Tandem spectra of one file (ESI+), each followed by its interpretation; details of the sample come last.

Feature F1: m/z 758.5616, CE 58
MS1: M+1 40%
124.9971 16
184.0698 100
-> The ion is C42H81NO8P+. This scan alone may not settle the call. Retention 987 s.

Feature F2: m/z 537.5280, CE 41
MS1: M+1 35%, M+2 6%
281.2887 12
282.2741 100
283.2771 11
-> The ion is C34H69N2O2+. This scan alone may not settle the call. Much of the strong signal is not assigned to this ion. Retention 987 s.

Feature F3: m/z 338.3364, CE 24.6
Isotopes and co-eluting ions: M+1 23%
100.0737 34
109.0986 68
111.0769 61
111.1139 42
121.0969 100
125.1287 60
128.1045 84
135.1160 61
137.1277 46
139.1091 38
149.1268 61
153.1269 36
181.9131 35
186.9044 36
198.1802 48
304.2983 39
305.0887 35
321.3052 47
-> Small ions: 135.1160 C10H15+. Formula: undetermined. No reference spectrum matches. Retention 988 s.

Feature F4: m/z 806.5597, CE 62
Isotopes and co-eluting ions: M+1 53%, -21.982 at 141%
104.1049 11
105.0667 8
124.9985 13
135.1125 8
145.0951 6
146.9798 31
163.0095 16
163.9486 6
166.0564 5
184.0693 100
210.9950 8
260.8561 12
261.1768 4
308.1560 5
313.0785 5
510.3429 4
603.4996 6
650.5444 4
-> Ion formula probably C46H81NO8P+. Retention 988 s.

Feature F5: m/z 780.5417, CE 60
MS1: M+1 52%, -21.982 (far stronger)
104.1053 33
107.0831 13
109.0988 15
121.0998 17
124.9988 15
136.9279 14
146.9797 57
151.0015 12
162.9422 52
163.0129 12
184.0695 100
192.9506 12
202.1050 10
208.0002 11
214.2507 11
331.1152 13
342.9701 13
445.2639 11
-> Ion formula probably C42H80NNaO8P+. This ion alone may not settle the call. Retention 993 s.
Peak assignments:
445.2639 = C21H43NaO6P+
214.2507 = C14H32N+
202.1050 = C9H16NO4+
192.9506 = C4H2O7P+
162.9422 = C3O6P+
146.9797 = C2H5NaO4P+
121.0998 = C9H13+
104.1053 = C5H14NO+

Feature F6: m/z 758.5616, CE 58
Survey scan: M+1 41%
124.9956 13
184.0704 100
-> The ion is C42H81NO8P+. This scan alone may not settle the call. Retention 996 s.

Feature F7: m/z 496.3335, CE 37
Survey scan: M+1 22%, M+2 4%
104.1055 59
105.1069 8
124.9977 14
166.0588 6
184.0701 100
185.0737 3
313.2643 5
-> The ion is C24H51NO7P+. This scan alone may not settle the call. Retention 996 s.

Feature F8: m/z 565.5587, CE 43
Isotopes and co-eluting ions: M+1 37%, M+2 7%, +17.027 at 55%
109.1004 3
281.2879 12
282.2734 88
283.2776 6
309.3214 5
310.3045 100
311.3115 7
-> The ion is C36H73N2O2+. This scan alone may not settle the call. Much of the strong signal is not assigned to this ion. Retention 996 s.

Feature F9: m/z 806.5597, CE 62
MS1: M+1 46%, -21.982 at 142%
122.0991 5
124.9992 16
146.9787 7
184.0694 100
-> The ion is C46H81NO8P+. This scan alone may not settle the call. Retention 1003 s.

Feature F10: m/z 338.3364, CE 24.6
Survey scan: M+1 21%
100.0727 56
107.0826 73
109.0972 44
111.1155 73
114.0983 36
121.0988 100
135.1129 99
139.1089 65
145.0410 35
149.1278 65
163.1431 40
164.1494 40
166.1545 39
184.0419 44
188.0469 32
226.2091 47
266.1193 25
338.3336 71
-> Small ions: 111.1155 C8H15+. Formula: undetermined. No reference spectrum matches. Retention 1003 s.

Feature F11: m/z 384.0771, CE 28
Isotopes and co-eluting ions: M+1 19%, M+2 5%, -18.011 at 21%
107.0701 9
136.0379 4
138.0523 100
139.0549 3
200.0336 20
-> The ion is C16H16F2N3O4S+. Retention 1004 s.

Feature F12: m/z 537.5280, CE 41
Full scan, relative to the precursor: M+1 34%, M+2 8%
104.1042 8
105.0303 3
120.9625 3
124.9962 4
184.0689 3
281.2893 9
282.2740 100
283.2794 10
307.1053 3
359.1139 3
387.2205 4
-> The ion is C34H69N2O2+. This scan alone may not settle the call. Much of the strong signal is not assigned to this ion. Retention 1006 s.

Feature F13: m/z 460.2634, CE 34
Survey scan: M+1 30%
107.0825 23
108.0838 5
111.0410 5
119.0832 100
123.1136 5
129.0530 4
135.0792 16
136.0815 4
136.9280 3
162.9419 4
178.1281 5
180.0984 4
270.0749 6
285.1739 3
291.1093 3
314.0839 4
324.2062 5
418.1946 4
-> Ion formula probably C26H38NO6+. This scan alone may not settle the call. Much of the strong signal is not assigned to this ion. Retention 1008 s.

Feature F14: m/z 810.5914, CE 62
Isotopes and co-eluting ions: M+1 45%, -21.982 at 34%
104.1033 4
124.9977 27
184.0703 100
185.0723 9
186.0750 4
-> The ion is C46H85NO8P+. This scan alone may not settle the call. Retention 1010 s.

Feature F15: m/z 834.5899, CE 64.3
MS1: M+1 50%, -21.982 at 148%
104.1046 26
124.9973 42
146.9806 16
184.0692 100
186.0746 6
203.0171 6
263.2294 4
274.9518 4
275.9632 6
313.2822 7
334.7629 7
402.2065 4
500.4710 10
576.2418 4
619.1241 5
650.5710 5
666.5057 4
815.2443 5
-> Ion formula probably C48H85NO8P+. This scan alone may not settle the call. Retention 1011 s.

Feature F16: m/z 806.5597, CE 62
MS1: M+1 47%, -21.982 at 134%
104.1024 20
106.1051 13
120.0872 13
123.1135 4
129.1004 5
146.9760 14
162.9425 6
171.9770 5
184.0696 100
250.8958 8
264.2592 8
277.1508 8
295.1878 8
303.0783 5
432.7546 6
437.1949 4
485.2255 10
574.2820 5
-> The ion is C46H81NO8P+. This scan alone may not settle the call. Retention 1015 s.

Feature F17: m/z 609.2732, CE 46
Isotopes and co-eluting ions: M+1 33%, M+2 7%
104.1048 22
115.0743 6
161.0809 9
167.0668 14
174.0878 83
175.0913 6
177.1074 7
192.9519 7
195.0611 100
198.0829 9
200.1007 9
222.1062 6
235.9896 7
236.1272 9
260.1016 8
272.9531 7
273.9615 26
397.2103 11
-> The ion is C33H41N2O9+. This scan alone may not settle the call. Retention 1016 s.

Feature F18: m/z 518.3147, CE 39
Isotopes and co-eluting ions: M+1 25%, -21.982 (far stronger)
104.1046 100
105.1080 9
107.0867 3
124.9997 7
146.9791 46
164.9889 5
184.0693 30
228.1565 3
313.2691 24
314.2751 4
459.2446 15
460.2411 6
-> The ion is C24H50NNaO7P+. Retention 1018 s.

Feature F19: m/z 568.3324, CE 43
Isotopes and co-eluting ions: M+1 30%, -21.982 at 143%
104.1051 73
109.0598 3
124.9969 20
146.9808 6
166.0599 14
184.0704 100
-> The ion is C28H52NNaO7P+. This ion alone may not settle the call. Retention 1018 s.

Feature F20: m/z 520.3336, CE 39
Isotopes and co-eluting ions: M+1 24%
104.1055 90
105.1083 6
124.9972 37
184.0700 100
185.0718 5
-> Ion formula probably C26H51NO7P+. This ion alone may not settle the call. Retention 1028 s.

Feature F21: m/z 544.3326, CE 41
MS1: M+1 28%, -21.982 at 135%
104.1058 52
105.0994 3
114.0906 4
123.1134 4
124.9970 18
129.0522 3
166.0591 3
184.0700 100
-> Ion formula probably C26H52NNaO7P+. Likely class: Glycerophospholipids. This ion alone may not settle the call. Retention 1028 s.
Peak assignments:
114.0906 = C6H12NO+
104.1058 = C5H14NO+

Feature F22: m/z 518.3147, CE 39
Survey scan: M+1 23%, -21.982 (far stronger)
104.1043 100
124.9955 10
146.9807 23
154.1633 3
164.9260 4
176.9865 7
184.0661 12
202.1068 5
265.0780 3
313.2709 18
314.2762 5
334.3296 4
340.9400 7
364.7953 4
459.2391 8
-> The ion is C24H50NNaO7P+. This ion alone may not settle the call. Much of the strong signal is not assigned to this ion. Retention 1029 s.

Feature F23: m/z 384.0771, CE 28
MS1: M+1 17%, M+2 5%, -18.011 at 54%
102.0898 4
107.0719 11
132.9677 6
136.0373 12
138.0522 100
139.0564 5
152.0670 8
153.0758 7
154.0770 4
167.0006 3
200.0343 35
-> The ion is C16H16F2N3O4S+. Retention 1029 s.

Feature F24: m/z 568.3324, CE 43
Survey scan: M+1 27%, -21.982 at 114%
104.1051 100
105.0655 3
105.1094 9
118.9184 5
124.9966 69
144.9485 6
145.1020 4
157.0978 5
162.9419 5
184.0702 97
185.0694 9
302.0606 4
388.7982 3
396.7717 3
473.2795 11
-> Ion formula probably C28H52NNaO7P+. This ion alone may not settle the call. Retention 1030 s.

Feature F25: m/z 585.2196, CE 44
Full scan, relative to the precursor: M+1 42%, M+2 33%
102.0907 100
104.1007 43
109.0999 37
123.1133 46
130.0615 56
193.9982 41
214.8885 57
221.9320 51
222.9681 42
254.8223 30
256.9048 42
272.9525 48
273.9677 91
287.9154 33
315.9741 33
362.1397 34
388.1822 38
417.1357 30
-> Small ions: 109.0999 C8H13+, 102.0907 C5H12NO+. Formula: undetermined. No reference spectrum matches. Retention 1030 s.

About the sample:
Source: Homo sapiens
Instrument: Agilent 6550 QTOF
Sample metadata: method: RPLC positive mode; material: follicular fluid; clinical group: unexplained infertility; fertility status: UI; sample source: Follicular fluid
Data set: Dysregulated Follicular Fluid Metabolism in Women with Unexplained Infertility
